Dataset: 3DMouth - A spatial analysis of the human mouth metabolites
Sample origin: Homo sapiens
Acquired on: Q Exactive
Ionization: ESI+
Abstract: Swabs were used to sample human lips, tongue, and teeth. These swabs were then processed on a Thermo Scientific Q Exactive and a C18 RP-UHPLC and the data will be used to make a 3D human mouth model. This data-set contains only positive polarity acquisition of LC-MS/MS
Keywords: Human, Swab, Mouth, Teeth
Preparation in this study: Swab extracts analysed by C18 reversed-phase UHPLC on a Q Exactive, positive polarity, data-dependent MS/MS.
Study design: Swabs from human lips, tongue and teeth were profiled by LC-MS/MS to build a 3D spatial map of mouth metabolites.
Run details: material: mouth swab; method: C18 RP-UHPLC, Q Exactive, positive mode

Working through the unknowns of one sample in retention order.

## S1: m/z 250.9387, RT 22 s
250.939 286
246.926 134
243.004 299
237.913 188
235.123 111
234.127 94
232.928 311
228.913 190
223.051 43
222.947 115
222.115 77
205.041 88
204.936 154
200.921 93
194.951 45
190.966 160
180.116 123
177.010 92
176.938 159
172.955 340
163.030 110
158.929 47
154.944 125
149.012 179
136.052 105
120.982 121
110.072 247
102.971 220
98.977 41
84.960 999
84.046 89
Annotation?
Likely inorganic or metal-containing ion. Estimated probability 0.80.

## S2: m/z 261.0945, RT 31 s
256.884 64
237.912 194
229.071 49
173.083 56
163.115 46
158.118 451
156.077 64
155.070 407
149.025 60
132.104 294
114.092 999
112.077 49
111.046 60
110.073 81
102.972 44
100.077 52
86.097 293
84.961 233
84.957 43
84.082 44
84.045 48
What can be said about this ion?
By mass alone: 156.077 C6H10N3O2+, 114.092 C6H12NO+, 86.097 C5H12N+.

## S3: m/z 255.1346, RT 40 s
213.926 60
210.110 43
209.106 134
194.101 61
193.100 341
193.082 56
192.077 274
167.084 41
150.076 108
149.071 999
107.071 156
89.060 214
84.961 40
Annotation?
Best ion formula, uncertain: C12H19N2O4+. A better scan would help confirm this. Estimated probability 0.73.
Assigned peaks: m/z 89.060 C4H9O2+ | m/z 107.071 C4H11O3+ | m/z 149.071 C8H9N2O+

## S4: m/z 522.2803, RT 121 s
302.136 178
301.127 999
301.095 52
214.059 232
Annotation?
Tentative formulas, best first: C26H40N3O8+ (82% of fragment height).

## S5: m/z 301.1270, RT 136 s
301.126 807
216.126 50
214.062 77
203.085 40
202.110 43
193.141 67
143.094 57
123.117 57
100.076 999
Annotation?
By mass alone: 123.117 C9H15+, 100.076 C5H10NO+.

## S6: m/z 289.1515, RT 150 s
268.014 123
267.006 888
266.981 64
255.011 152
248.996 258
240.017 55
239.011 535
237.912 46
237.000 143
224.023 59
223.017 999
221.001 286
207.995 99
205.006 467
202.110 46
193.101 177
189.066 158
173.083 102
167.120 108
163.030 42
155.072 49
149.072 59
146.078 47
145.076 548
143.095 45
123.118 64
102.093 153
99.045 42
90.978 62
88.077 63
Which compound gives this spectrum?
By mass alone: 123.118 C9H15+.

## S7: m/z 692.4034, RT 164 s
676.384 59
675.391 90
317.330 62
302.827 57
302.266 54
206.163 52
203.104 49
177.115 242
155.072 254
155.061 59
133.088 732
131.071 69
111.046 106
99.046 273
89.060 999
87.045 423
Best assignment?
By mass alone: 131.071 C6H11O3+, 89.060 C4H9O2+, 87.045 C4H7O2+.

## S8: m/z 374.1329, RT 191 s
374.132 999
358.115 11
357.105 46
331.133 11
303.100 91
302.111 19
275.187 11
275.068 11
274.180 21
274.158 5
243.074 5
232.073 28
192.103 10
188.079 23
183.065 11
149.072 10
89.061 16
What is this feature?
Best ion formula, uncertain: C16H21N3NaO6+.

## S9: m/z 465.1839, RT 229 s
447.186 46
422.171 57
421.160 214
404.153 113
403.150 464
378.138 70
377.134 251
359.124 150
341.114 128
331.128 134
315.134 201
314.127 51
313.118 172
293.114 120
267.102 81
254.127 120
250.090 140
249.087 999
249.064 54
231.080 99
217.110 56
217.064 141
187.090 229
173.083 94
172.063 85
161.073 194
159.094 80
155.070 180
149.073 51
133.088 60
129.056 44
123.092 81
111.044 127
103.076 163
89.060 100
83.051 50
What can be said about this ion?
By mass alone: 123.092 C7H11N2+, 111.044 C6H7O2+, 103.076 C5H11O2+, 89.060 C4H9O2+.

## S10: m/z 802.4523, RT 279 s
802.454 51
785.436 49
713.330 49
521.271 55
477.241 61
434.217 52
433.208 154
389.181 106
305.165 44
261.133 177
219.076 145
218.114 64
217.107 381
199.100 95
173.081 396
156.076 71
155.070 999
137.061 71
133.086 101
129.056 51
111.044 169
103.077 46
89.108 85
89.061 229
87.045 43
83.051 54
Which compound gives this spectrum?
By mass alone: 111.044 C6H7O2+, 89.108 C4H13N2+.

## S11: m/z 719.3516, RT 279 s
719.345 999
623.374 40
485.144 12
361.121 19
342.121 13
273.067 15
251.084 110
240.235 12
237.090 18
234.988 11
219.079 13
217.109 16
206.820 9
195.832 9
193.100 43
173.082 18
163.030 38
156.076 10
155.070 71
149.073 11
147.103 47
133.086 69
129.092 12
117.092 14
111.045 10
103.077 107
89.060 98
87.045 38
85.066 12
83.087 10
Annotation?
By mass alone: 117.092 C6H13O2+, 111.045 C6H7O2+, 89.060 C4H9O2+, 83.087 C6H11+.

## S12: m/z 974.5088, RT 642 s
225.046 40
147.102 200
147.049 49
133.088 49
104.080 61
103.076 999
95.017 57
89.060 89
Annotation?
By mass alone: 103.076 C5H11O2+, 89.060 C4H9O2+.

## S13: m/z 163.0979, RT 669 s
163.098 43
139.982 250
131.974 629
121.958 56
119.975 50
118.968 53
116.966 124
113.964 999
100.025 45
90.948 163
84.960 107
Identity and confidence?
Composition C8H11N4+; not identified further. A better scan would help confirm this. Much of the strong signal is not assigned to this ion.
